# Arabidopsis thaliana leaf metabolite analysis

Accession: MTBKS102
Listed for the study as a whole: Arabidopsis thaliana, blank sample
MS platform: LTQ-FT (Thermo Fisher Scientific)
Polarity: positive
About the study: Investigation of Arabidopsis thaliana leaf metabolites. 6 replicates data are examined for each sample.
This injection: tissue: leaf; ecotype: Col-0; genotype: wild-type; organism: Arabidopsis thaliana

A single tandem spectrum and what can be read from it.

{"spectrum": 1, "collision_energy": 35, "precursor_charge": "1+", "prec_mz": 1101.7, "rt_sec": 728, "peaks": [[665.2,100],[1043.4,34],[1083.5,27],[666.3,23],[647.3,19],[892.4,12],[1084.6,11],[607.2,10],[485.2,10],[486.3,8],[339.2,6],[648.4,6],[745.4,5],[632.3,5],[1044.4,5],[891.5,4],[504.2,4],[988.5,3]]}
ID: Tentatively Aureobasidin A, CCC(C)C1NC(=O)C2CCCN2C(=O)C(Cc2ccccc2)N(C)C(=O)C(Cc2ccccc2)NC(=O)C(C(C)C)N(C)C(=O)C(C(C)CC)OC(=O)C(C(C)(C)O)N(C)C(=O)C(CC(C)C)NC(=O)C(C(C)C)N(C)C1=O or a related isomer (C60H92N8O11, [M+H]+). This scan alone may not settle the call.
Chance of each structure for C60H92N8O11 [M+H]+: Aureobasidin A, CCC(C)C1NC(=O)C2CCCN2C(=O)C(Cc2ccccc2)N(C)C(=O)C(Cc2ccccc2)NC(=O)C(C(C)C)N(C)C(=O)C(C(C)CC)OC(=O)C(C(C)(C)O)N(C)C(=O)C(CC(C)C)NC(=O)C(C(C)C)N(C)C1=O: 0.52; CCC(C)C1OC(=O)C(C(C)(C)O)N(C)C(=O)C(CC(C)C)NC(=O)C(C(C)C)N(C)C(=O)C(CC(C)C)NC(=O)C2CCCN2C(=O)C(Cc2ccccc2)N(C)C(=O)C(Cc2ccccc2)NC(=O)C(C(C)C)N(C)C1=O: 0.03; something else: 0.45
